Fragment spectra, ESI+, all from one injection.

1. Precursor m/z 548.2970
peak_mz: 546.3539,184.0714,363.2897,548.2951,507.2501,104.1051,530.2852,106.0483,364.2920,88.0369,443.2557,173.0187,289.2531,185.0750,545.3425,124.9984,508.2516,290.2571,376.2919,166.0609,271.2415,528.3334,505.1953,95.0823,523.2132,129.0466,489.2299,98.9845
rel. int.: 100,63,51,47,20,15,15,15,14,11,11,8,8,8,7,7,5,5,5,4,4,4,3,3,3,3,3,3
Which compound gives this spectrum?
Neutral losses: H2O to 530.2852. Assigned ions: 363.2897 C23H39O3+, 184.0714 C5H15NO4P+. Ion formula C26H47NO9P+; adduct and structure open. Class: Glycerophospholipids. Observed at 8.5 min.

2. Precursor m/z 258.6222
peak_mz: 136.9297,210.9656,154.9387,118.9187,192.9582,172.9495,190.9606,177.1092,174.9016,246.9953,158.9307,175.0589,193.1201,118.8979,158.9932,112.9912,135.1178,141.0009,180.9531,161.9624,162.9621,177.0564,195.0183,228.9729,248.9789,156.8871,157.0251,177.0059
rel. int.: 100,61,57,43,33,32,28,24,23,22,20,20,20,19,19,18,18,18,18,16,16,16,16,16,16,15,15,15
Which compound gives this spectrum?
Reads as inorganic or metal-containing ion. This scan alone may not settle the call. Observed at 8.0 min.

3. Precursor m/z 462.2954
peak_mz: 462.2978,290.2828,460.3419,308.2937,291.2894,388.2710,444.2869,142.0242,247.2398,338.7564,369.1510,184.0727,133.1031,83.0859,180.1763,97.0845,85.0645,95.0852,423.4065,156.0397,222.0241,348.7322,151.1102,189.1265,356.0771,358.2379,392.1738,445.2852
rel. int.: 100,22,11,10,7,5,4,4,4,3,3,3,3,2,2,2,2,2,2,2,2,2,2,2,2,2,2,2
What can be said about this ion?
Tentative composition C23H45NO6P+. This scan alone may not settle the call. Observed at 8.3 min.

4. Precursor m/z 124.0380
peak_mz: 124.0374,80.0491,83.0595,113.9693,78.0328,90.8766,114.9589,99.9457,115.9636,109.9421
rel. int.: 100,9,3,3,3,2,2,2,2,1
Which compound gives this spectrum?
Neutral losses: CO2 to 80.0491, CH2O2 to 78.0328. Tentative composition C6H6NO2+. This scan alone may not settle the call. Observed at 8.4 min.

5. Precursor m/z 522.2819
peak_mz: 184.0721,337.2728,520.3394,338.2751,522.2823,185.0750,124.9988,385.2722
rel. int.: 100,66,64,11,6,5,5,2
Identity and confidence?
A weak lead: LPS 18:2, C24H44NO9P, [M+H]+. This scan alone may not settle the call. Observed at 8.0 min.

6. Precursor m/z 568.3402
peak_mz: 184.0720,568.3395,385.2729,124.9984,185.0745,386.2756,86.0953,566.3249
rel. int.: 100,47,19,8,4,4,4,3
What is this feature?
Main product ions: 385.2729 C25H37O3+, 184.0720 C5H15NO4P+, 124.9984 C2H6O4P+. Ion C30H51NO7P+, likely [M+H]+ of C30H50NO7P; structure open. Class: Glycerophospholipids. Observed at 8.1 min.

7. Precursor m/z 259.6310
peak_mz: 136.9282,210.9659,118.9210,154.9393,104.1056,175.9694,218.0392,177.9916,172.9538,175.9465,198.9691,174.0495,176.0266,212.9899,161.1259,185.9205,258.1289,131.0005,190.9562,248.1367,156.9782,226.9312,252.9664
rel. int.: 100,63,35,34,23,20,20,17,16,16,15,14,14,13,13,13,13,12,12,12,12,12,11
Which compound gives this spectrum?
Reads as inorganic or metal-containing ion. This scan alone may not settle the call. Observed at 8.6 min.

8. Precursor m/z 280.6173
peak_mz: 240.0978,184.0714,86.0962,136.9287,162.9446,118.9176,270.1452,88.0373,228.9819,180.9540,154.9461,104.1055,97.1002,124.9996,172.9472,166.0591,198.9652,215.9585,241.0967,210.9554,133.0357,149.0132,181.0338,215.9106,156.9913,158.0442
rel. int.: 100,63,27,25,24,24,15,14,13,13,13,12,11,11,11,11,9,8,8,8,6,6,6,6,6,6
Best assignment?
Reads as inorganic or metal-containing ion. This scan alone may not settle the call. Observed at 8.0 min.

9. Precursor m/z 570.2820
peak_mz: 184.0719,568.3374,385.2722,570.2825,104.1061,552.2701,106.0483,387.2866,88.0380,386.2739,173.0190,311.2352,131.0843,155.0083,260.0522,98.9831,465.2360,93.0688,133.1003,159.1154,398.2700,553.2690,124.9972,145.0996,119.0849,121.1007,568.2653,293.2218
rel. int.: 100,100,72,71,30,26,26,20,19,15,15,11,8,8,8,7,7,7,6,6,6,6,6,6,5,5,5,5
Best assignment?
Neutral losses: H2O to 552.2701. Fragment formulas: 552.2701 C28H43NO8P+, 385.2722 C25H37O3+, 184.0719 C5H15NO4P+, 104.1061 C5H14NO+. A weak lead: LPS 22:6, C28H44NO9P, [M+H]+. Observed at 8.3 min.

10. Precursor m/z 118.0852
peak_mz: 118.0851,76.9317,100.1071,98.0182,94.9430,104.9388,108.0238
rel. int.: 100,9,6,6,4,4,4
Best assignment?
Tentative composition C5H12NO2+. Observed at 8.0 min.

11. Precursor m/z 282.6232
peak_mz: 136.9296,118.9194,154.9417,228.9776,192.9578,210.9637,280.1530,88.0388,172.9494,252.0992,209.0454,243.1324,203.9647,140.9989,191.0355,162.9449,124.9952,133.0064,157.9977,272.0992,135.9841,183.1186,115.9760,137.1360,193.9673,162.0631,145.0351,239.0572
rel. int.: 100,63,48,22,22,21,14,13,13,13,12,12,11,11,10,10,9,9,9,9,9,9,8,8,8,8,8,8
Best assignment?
Reads as inorganic or metal-containing ion. This scan alone may not settle the call. Observed at 8.2 min.

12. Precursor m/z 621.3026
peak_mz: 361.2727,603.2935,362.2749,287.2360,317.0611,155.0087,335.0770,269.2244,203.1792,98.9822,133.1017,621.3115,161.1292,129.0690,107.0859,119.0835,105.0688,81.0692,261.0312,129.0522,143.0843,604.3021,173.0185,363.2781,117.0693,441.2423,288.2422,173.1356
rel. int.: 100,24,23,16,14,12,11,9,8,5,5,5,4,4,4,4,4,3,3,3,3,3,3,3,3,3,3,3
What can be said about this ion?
Neutral losses: H2O to 603.2935. Likely the lipid LPI 20:4 (C29H49O12P, [M+H]+). Observed at 8.3 min.

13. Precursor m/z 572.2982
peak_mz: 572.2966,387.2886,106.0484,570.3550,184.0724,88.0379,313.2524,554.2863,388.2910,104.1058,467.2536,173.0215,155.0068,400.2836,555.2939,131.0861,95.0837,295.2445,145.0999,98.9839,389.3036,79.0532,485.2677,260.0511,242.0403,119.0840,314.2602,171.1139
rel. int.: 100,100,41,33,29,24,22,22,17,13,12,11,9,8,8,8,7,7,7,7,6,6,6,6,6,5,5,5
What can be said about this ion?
Neutral losses: H2O to 554.2863. A weak lead: LPS 22:5, C28H46NO9P, [M+H]+. Observed at 8.6 min.

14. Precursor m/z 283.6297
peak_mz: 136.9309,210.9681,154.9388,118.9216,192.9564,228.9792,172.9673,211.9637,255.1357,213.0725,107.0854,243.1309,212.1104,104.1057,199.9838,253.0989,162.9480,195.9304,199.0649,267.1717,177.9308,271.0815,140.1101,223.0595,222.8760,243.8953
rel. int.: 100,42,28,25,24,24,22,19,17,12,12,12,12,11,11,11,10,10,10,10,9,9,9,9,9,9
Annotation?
Formula: undetermined. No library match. Observed at 8.4 min.

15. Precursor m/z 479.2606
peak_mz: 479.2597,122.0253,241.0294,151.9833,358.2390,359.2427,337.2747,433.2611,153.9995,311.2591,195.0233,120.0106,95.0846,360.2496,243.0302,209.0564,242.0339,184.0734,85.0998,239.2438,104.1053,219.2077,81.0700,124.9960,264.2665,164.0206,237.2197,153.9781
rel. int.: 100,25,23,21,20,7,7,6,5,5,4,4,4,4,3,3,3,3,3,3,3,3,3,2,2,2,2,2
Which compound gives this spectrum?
Fragment formulas: 151.9833 C3H6NO2S2+, 122.0253 C3H8NO2S+. Likely CCCCCCCCCCCCCCCC(=O)NC(CSSCC(N)C(=O)O)C(=O)O or a close isomer (C22H42N2O5S2, [M+H]+). Class: Carboxylic acids and derivatives. Observed at 8.3 min.
Chance of each structure for C22H42N2O5S2 [M+H]+: CCCCCCCCCCCCCCCC(=O)NC(CSSCC(N)C(=O)O)C(=O)O, p=0.74 | none of these, p=0.26

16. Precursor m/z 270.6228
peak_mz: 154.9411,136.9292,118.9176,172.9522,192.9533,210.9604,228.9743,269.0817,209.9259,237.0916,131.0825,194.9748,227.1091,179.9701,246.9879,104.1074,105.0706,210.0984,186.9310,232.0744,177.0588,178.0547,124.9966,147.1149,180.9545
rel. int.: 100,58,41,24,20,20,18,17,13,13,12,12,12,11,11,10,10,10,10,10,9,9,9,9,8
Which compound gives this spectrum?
Reads as inorganic or metal-containing ion. This scan alone may not settle the call. Observed at 8.1 min.

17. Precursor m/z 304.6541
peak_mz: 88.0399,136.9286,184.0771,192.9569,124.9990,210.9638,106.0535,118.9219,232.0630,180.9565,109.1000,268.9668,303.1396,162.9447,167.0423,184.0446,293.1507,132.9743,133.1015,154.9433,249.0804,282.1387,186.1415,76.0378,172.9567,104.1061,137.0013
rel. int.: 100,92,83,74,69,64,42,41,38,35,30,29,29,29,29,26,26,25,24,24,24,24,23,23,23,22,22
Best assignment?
Low-mass fragments fit 104.1061 C5H14NO+, 88.0399 C3H6NO2+, 76.0378 C2H6NO2+. Commonly read as 104.1061 (choline), though other structures fit. Formula: undetermined. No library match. Observed at 8.4 min.

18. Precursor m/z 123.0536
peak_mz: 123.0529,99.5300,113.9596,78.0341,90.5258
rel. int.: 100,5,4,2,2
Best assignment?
Tentative composition C4H8N2NaO+. This ion alone may not settle the call. Observed at 8.6 min.

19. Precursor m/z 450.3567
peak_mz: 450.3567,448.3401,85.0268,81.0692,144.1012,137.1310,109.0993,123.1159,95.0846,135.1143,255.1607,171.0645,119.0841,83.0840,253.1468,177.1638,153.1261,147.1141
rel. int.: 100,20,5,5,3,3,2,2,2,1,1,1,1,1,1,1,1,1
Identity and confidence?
Main product ions: 144.1012 C7H14NO2+, 85.0268 C4H5O2+, 81.0692 C6H9+. Tentative composition C27H48NO4+. Observed at 8.5 min.

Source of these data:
Organism: Mus musculus
Instrument: maXis
Sample metadata: health: autism spectrum disorder model
Data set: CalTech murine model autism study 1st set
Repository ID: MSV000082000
